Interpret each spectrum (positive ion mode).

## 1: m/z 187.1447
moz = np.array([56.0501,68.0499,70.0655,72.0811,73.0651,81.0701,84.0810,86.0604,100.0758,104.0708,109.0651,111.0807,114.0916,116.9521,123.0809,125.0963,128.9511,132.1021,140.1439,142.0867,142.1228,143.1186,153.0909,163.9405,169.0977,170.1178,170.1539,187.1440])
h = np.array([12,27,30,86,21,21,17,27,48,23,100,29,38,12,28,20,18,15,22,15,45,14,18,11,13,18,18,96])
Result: Tentative composition C9H19N2O2+. (p = 0.82). tR 51 s.
Fragment ions: 187.1440 C9H19N2O2+ (precursor); 170.1178 C9H16NO2+ (NH3 lost); 143.1186 C7H15N2O+ (C2H4O lost); 142.1228 C8H16NO+ (CH3NO lost); 142.0867 C7H12NO2+ (C2H7N lost); 132.1021 C6H14NO2+ (C3H5N lost); 125.0963 C8H13O+ (CH6N2O lost); 123.0809 C8H11O+ (CH8N2O lost); 114.0916 C6H12NO+ (C3H7NO lost); 111.0807 C7H11O+ (C2H8N2O lost); 109.0651 C7H9O+ (C2H10N2O lost); 104.0708 C4H10NO2+ (C5H9N lost); 100.0758 C5H10NO+ (C4H9NO lost); 86.0604 C4H8NO+; 84.0810 C5H10N+; 81.0701 C6H9+; 73.0651 C4H9O+; 72.0811 C4H10N+; 70.0655 C4H8N+; 68.0499 C4H6N+; 56.0501 C3H6N+

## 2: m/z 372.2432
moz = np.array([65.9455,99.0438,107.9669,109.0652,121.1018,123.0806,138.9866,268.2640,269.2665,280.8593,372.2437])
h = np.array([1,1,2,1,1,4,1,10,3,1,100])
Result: Fragments with one fitting formula: 123.0806 C8H11O+, 121.1018 C9H13+, 109.0652 C7H9O+, 99.0438 C5H7O2+. tR 304 s.

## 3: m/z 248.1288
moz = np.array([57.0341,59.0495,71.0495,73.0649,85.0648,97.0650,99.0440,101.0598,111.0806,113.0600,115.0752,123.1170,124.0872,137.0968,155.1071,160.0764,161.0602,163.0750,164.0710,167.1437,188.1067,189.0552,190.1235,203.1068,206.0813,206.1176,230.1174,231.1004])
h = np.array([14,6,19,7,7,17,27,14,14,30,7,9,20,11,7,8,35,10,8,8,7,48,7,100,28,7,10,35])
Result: C14H18NO3+; most likely C14H17NO3 as [M+H]+. No structure assigned. (p = 0.88). tR 203 s.
Fragment ions: 230.1174 C14H16NO2+ (H2O lost); 206.1176 C12H16NO2+ (C2H2O lost); 206.0813 C11H12NO3+ (C3H6 lost); 203.1068 C13H15O2+ (CH3NO lost); 190.1235 C12H16NO+ (C2H2O2 lost); 189.0552 C11H9O3+ (C3H9N lost); 188.1067 C12H14NO+ (C2H4O2 lost); 164.0710 C9H10NO2+ (C5H8O lost); 163.0750 C10H11O2+ (C4H7NO lost); 161.0602 C10H9O2+ (C4H9NO lost); 160.0764 C10H10NO+ (C4H8O2 lost); 155.1071 C9H15O2+ (C5H3NO lost); 137.0968 C9H13O+; 123.1170 C9H15+; 115.0752 C6H11O2+; 113.0600 C6H9O2+; 111.0806 C7H11O+; 101.0598 C5H9O2+; 99.0440 C5H7O2+; 97.0650 C6H9O+; 85.0648 C5H9O+; 73.0649 C4H9O+; 71.0495 C4H7O+; 59.0495 C3H7O+; 57.0341 C3H5O+

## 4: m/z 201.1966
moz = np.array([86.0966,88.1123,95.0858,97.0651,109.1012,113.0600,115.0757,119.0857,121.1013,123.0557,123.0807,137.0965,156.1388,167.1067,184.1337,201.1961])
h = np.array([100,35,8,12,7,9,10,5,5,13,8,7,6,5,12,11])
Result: Tentative composition C11H25N2O+. The call may need more than this one scan. (p = 0.62). tR 176 s.
Fragment ions: 201.1961 C11H25N2O+ (precursor); 156.1388 C9H18NO+ (C2H7N lost); 109.1012 C8H13+ (C3H12N2O lost); 97.0651 C6H9O+; 95.0858 C7H11+; 88.1123 C5H14N+; 86.0966 C5H12N+

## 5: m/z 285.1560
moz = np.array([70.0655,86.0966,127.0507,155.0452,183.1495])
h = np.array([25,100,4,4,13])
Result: C12H21N4O4+; most likely C12H20N4O4 as [M+H]+. No structure assigned. (p = 0.74). tR 78 s.
Fragment ions: 183.1495 C10H19N2O+; 155.0452 C6H7N2O3+; 127.0507 C5H7N2O2+; 86.0966 C5H12N+; 70.0655 C4H8N+

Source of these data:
Organism: Homo sapiens
Acquired on: Q Exactive
Study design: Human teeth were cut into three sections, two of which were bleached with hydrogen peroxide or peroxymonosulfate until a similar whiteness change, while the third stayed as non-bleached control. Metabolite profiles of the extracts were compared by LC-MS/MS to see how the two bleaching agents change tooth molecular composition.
Material: tooth crown (enamel and dentin)
Treatment: hydrogen peroxide bleaching
Method: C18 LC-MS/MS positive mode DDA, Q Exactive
Title: phase 3 300 human teeth samples
